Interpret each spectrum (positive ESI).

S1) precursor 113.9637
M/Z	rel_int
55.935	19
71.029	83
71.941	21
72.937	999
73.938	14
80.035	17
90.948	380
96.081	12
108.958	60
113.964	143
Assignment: Probably not a sample metabolite as such: iron adduct ion, FeC2H4NO+. Elutes at 4.9 min.

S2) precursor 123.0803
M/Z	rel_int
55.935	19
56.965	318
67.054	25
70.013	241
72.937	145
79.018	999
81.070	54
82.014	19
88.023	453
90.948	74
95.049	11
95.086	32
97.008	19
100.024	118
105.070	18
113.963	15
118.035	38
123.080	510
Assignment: Fragments: 81.070 C6H9+, 79.018 C5H3O+. C8H11O+; most likely C8H10O as [M+H]+. No structure assigned. Elutes at 5.0 min.

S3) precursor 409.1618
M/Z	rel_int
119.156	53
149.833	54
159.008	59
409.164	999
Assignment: Tentative composition C22H26NaO6+. Elutes at 5.0 min.

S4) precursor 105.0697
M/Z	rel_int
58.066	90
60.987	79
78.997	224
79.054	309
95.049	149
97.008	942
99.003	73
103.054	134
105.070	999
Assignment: The ion is C8H9+. Elutes at 5.0 min.

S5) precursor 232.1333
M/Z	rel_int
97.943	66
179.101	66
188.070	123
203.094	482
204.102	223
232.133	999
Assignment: Losses from the precursor: C2H4 to 204.102. Main product ions: 204.102 C12H14NO2+, 188.070 C11H10NO2+. [M+H]+ of C14H17NO2, probably 7-Diethylamino-4-methylcoumarin, CCN(CC)c1ccc2c(C)cc(=O)oc2c1. Class: Coumarins and derivatives. Elutes at 5.3 min.
Chance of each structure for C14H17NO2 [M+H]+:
  7-Diethylamino-4-methylcoumarin, CCN(CC)c1ccc2c(C)cc(=O)oc2c1 (0.85)
  not listed (0.15)

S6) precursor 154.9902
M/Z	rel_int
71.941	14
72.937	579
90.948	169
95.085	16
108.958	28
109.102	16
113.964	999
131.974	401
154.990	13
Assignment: Likely inorganic or metal-containing ion. Elutes at 5.3 min.

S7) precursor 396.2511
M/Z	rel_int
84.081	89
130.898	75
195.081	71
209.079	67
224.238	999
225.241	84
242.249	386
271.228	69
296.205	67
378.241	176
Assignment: Losses from the precursor: H2O to 378.241. Fragments: 242.249 C15H32NO+, 224.238 C15H30N+. C18H39NO6P+; most likely C18H38NO6P as [M+H]+. No structure assigned. Elutes at 5.4 min.

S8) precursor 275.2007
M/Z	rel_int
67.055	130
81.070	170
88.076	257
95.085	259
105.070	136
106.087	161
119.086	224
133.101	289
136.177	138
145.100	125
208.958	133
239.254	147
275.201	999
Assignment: Fragments: 133.101 C10H13+, 95.085 C7H11+. Tentative composition C18H27O2+. Elutes at 5.5 min.

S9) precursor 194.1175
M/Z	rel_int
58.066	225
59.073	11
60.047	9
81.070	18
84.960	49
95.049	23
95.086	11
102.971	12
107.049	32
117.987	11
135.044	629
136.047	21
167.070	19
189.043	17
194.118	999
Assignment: Losses from the precursor: C3H9N to 135.044. Main product ions: 135.044 C8H7O2+, 58.066 C3H8N+. [M]+ of C11H16NO2; best candidate, uncertain: (4-carboxyphenyl)methyl-trimethylazanium, C[N+](C)(C)Cc1ccc(C(=O)O)cc1. Elutes at 5.7 min.
Chance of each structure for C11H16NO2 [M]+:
  (4-carboxyphenyl)methyl-trimethylazanium, C[N+](C)(C)Cc1ccc(C(=O)O)cc1 (0.57)
  (3-carboxyphenyl)methyl-trimethylazanium, C[N+](C)(C)Cc1cccc(C(=O)O)c1 (0.06)
  not listed (0.37)

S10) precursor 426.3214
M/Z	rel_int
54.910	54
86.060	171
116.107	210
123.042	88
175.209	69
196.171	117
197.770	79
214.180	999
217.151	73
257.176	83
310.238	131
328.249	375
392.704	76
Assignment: By mass alone: 116.107 C6H14NO+, 86.060 C4H8NO+. Formula candidates: C24H44NO5+ (56% of fragment height). Elutes at 5.8 min.

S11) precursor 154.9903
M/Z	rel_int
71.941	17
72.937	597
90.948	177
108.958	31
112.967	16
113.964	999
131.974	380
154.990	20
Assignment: Likely inorganic or metal-containing ion. Elutes at 5.8 min.

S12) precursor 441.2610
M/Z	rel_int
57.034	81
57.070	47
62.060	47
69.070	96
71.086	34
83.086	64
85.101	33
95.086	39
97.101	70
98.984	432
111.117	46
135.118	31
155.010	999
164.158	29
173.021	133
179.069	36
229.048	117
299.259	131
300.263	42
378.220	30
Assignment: Assigned ions: 173.021 C3H10O6P+, 155.010 C3H8O5P+, 98.984 H4O4P+. A weak lead: LPG O-14:1, C20H41O8P, [M+H]+. Elutes at 5.9 min.

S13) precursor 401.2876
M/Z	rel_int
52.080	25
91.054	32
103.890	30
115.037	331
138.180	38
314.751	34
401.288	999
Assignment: C20H42NaO6+; most likely C20H42O6 as [M+Na]+. No structure assigned. A better scan would help confirm this. Elutes at 6.0 min.

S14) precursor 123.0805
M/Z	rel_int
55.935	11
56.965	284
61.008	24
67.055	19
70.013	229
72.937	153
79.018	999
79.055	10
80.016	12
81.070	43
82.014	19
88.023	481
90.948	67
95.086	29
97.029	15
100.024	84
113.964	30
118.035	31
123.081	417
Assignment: Main product ions: 81.070 C6H9+, 79.018 C5H3O+. C8H11O+; most likely C8H10O as [M+H]+. No structure assigned. Elutes at 6.0 min.

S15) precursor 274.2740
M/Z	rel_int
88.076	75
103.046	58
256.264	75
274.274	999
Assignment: Losses from the precursor: H2O to 256.264. Fragment formulas: 256.264 C16H34NO+, 88.076 C4H10NO+. The ion is C16H36NO2+. Elutes at 6.1 min.
Chance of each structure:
  Palmitic acid, CCCCCCCCCCCCCCCC(=O)O as [M+NH4]+ (0.30)
  Lauryldiethanolamine, CCCCCCCCCCCCN(CCO)CCO as [M+H]+ (0.09)
  not listed (0.61)

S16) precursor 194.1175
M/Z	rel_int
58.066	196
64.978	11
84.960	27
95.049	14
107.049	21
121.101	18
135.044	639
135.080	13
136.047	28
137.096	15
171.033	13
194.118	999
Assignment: Losses from the precursor: C3H9N to 135.044. Fragment formulas: 135.044 C8H7O2+, 58.066 C3H8N+. [M]+ of C11H16NO2; best candidate, uncertain: (4-carboxyphenyl)methyl-trimethylazanium, C[N+](C)(C)Cc1ccc(C(=O)O)cc1. Elutes at 6.2 min.
Chance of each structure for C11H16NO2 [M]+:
  (4-carboxyphenyl)methyl-trimethylazanium, C[N+](C)(C)Cc1ccc(C(=O)O)cc1 (0.57)
  (3-carboxyphenyl)methyl-trimethylazanium, C[N+](C)(C)Cc1cccc(C(=O)O)c1 (0.06)
  not listed (0.37)

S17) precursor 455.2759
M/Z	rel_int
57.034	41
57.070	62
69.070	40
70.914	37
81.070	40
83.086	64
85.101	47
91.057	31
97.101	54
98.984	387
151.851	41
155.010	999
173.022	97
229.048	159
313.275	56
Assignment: Peaks explained: 229.048 C6H14O7P+, 173.022 C3H10O6P+, 155.010 C3H8O5P+, 98.984 H4O4P+. A weak lead: LPG O-15:1, C21H43O8P, [M+H]+. Elutes at 6.2 min.

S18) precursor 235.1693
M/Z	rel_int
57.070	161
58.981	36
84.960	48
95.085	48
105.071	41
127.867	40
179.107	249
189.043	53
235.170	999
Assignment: Losses from the precursor: C4H8 to 179.107. Assigned ions: 179.107 C11H15O2+, 57.070 C4H9+. [M+H]+ of C15H22O2, probably 3,5-Ditert-butyl-4-hydroxybenzaldehyde, CC(C)(C)c1cc(C=O)cc(C(C)(C)C)c1O. Elutes at 6.3 min.
Chance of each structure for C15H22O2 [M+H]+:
  3,5-Ditert-butyl-4-hydroxybenzaldehyde, CC(C)(C)c1cc(C=O)cc(C(C)(C)C)c1O (0.84)
  3,5-Di-tert-butylsalicylaldehyde, CC(C)(C)c1cc(C=O)c(O)c(C(C)(C)C)c1 (0.06)
  not listed (0.10)

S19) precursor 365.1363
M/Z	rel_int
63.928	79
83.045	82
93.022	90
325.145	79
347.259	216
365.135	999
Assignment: Tentative composition C20H22NaO5+. A better scan would help confirm this. Elutes at 6.5 min.

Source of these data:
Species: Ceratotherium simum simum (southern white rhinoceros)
Acquired on: Q Exactive
Health: healthy
Extract: methanol-water (1:1)
Method: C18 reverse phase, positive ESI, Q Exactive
Setting: zoo
Sex: female
Latitude and longitude as deposited: 32.88 N, 117.23 W
Material: feces
Project: SD Zoo - Rhino fecal samples 2019
Tags: Rhino, fecal
